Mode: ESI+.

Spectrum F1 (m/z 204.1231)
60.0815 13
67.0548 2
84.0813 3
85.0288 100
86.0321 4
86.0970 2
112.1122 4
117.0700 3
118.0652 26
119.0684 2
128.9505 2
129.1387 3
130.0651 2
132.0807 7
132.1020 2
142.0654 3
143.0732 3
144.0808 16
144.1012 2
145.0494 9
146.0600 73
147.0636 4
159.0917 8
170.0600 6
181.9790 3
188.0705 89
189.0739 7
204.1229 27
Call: Ion formula C9H18NO4+; adduct and structure open. Some main peaks are unassigned, so the spectrum may be mixed. It comes off at 0.7 min.

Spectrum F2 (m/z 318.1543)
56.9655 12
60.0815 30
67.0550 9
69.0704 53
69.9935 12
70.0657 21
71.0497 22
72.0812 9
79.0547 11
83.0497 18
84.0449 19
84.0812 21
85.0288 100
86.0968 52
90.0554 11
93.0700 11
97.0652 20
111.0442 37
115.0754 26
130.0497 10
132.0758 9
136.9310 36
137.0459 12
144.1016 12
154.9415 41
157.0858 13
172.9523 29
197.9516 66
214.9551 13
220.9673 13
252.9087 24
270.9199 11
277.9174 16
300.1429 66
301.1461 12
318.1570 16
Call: Ion formula probably C14H24NO7+. It comes off at 0.6 min.
Assigned peaks: 60.0815 = C3H10N+; 67.0550 = C5H7+; 69.0704 = C5H9+; 69.9935 = C2NO2+; 70.0657 = C4H8N+; 71.0497 = C4H7O+; 72.0812 = C4H10N+; 79.0547 = C6H7+; 83.0497 = C5H7O+; 84.0449 = C4H6NO+; 84.0812 = C5H10N+; 85.0288 = C4H5O2+; 86.0968 = C5H12N+; 90.0554 = C3H8NO2+; 93.0700 = C7H9+; 97.0652 = C6H9O+; 111.0442 = C6H7O2+; 115.0754 = C6H11O2+; 130.0497 = C5H8NO3+ loss of C9H16O4; 144.1016 = C7H14NO2+ loss of C7H10O5; 157.0858 = C8H13O3+ loss of C6H11NO4; 318.1570 = precursor

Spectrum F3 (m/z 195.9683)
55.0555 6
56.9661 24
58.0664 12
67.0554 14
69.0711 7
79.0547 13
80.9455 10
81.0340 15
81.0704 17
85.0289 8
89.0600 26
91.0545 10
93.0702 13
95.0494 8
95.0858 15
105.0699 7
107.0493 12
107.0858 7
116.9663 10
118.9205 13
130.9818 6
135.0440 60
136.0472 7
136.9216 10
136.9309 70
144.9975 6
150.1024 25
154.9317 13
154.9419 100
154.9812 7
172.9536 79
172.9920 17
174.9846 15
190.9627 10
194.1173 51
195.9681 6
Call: Likely metal adduct ion. It comes off at 0.6 min.

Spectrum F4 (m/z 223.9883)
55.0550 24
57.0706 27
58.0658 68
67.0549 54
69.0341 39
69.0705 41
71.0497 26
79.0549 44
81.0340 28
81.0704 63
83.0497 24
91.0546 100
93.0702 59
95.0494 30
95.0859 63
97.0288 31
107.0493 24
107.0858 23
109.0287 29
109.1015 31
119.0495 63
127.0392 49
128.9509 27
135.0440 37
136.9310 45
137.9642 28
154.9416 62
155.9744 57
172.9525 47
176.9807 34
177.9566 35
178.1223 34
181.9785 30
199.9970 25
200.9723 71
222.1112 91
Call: Likely inorganic or metal-containing ion. A better scan would help confirm this. It comes off at 0.7 min.

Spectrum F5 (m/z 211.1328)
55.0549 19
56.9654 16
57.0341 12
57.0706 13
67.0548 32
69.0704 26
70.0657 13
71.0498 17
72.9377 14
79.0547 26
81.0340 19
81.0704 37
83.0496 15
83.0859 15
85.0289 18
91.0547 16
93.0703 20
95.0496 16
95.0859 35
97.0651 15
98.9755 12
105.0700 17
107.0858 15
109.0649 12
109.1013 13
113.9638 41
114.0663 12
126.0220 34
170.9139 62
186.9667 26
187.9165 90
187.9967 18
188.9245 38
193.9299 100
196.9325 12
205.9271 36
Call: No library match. Formula: undetermined. By mass alone: 109.1013 C8H13+, 109.0649 C7H9O+, 107.0858 C8H11+, 105.0700 C8H9+, 97.0651 C6H9O+, 95.0859 C7H11+, 95.0496 C6H7O+, 93.0703 C7H9+, 91.0547 C7H7+, 85.0289 C4H5O2+, 83.0859 C6H11+, 83.0496 C5H7O+, 81.0704 C6H9+, 81.0340 C5H5O+, 79.0547 C6H7+, 71.0498 C4H7O+, 69.0704 C5H9+, 67.0548 C5H7+, 57.0706 C4H9+, 57.0341 C3H5O+, 55.0549 C4H7+. It comes off at 0.6 min.

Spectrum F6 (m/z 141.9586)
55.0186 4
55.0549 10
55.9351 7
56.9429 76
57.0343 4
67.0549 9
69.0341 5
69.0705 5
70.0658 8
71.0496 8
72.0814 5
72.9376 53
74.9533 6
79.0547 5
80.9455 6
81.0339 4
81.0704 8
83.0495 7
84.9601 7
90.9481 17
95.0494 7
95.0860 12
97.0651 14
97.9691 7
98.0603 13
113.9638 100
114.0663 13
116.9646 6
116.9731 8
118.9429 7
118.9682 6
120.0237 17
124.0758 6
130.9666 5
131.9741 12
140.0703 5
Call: Probably not a sample metabolite as such: iron adduct ion, FeC3H4NO2+. It comes off at 0.6 min.

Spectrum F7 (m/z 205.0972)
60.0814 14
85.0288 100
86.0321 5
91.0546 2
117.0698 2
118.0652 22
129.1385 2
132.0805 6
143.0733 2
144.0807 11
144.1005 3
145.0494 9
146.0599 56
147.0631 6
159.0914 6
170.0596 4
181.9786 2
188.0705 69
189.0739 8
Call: Likely Tryptophan, NC(Cc1c[nH]c2ccccc12)C(=O)O (C11H12N2O2, [M+H]+). It comes off at 0.6 min.
Assigned peaks: 85.0288 = C4H5O2+ loss of C7H8N2; 118.0652 = C8H8N+ (*c1c[nH]c2ccccc12); 132.0805 = C9H10N+ (*Cc1c[nH]c2ccccc12); 144.0807 = C10H10N+ loss of CH3NO2; 146.0599 = C9H8NO+ loss of C2H5NO; 159.0914 = C10H11N2+ tryptophan immonium; 188.0705 = C11H10NO2+ loss of NH3
Chance of each structure for C11H12N2O2 [M+H]+: 0.82 Tryptophan, NC(Cc1c[nH]c2ccccc12)C(=O)O; 0.18 none of these

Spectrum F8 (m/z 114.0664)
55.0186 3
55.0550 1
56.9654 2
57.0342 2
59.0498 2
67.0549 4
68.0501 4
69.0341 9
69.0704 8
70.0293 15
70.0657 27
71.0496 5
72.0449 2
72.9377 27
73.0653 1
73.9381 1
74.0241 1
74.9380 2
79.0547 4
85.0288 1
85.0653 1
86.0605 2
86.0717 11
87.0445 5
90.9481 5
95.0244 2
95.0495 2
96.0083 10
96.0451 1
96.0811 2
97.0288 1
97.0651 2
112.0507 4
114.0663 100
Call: Ion formula probably C4H8N3O+. A better scan would help confirm this. It comes off at 0.6 min.

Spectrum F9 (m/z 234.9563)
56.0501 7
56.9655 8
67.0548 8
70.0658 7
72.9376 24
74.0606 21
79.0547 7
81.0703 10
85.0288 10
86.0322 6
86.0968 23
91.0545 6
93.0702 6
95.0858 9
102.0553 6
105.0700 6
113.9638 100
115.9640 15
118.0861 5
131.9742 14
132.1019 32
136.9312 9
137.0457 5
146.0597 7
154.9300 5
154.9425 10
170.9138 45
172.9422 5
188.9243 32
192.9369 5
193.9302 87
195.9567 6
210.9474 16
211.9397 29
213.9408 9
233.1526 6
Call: Likely inorganic or metal-containing ion. It comes off at 0.6 min.

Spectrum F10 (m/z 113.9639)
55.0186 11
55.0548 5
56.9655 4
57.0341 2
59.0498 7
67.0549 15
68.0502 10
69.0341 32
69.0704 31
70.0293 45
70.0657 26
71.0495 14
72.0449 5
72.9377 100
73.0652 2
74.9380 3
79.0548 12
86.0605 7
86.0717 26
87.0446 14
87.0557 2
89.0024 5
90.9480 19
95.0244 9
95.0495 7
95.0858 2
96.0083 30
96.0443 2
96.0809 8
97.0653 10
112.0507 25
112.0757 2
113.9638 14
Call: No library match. Formula: undetermined. It comes off at 0.6 min.

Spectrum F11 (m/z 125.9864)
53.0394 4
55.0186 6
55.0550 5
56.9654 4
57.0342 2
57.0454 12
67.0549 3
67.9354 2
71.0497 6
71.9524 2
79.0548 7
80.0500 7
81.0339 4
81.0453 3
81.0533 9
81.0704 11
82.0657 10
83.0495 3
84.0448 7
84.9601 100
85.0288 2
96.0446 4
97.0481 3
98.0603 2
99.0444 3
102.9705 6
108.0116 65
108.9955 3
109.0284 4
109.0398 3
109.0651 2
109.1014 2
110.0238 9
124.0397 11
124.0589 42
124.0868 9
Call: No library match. Formula: undetermined. It comes off at 0.7 min.

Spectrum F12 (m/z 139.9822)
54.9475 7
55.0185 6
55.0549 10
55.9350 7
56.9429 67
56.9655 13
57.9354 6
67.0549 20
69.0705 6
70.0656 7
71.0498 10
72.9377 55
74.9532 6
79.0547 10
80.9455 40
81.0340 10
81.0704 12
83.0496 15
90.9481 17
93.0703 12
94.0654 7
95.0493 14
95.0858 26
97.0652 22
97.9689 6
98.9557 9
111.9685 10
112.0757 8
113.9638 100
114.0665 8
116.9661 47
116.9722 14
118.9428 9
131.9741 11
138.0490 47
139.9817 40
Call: Likely inorganic or metal-containing ion. It comes off at 0.6 min.

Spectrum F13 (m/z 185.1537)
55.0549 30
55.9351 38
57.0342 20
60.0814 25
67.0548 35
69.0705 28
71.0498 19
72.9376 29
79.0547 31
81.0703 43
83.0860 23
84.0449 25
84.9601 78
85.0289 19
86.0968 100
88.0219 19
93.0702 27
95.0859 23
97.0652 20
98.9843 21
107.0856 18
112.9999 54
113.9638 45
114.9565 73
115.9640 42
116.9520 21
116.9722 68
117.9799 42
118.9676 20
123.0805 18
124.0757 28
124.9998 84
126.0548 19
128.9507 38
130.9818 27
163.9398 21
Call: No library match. Formula: undetermined. By mass alone: 97.0652 C6H9O+, 95.0859 C7H11+, 85.0289 C4H5O2+, 83.0860 C6H11+, 81.0703 C6H9+, 71.0498 C4H7O+, 69.0705 C5H9+, 67.0548 C5H7+, 57.0342 C3H5O+, 55.0549 C4H7+. It comes off at 0.6 min.

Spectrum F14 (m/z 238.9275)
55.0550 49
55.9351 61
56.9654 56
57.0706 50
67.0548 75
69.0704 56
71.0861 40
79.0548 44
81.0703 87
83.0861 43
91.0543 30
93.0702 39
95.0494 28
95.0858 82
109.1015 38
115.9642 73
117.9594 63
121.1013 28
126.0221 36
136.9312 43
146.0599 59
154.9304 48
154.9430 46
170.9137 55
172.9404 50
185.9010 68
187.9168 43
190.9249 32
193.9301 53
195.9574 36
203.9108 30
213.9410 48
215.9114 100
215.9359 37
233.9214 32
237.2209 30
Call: Likely inorganic or metal-containing ion. A better scan would help confirm this. It comes off at 0.6 min.

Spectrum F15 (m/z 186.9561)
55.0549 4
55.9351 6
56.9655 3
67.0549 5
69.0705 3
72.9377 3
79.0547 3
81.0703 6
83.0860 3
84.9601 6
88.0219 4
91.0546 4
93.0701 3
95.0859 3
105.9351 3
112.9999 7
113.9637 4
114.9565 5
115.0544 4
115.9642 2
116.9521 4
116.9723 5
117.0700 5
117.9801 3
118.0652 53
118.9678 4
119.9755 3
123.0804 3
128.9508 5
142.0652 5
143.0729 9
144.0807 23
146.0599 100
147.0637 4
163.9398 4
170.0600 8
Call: Likely inorganic or metal-containing ion. A better scan would help confirm this. It comes off at 0.6 min.

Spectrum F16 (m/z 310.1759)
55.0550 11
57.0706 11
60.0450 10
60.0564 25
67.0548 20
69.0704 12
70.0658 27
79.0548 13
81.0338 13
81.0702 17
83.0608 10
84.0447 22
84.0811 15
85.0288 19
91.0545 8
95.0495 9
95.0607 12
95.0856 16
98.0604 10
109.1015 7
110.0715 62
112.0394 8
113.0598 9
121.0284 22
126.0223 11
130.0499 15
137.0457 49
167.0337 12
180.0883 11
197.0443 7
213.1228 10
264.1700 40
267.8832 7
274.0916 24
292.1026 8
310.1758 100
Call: Ion formula probably C15H24N3O4+. It comes off at 0.6 min.
Assigned peaks: 55.0550 = C4H7+; 57.0706 = C4H9+; 60.0450 = C2H6NO+; 67.0548 = C5H7+; 69.0704 = C5H9+; 70.0658 = C4H8N+; 79.0548 = C6H7+; 81.0338 = C5H5O+; 81.0702 = C6H9+; 83.0608 = C4H7N2+; 84.0447 = C4H6NO+; 84.0811 = C5H10N+; 85.0288 = C4H5O2+; 91.0545 = C7H7+; 95.0495 = C6H7O+; 95.0607 = C5H7N2+; 95.0856 = C7H11+; 98.0604 = C5H8NO+; 109.1015 = C8H13+; 110.0715 = C5H8N3+; 112.0394 = C5H6NO2+ loss of C10H18N2O2; 113.0598 = C6H9O2+ loss of C9H15N3O2; 121.0284 = C7H5O2+ loss of C8H19N3O2; 130.0499 = C5H8NO3+ loss of C10H16N2O; 167.0337 = C8H7O4+ loss of C7H17N3; 197.0443 = C7H7N3O4+•; 310.1758 = precursor

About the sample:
Organism or sample type: Mus musculus
Acquired on: Q Exactive
Study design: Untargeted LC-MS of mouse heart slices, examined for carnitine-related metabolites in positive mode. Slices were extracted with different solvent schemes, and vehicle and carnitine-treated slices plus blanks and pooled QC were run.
Sample metadata: extract: dichloromethane-methanol (3:1); material: heart slices; method: C8 column, positive mode, Q Exactive
Project: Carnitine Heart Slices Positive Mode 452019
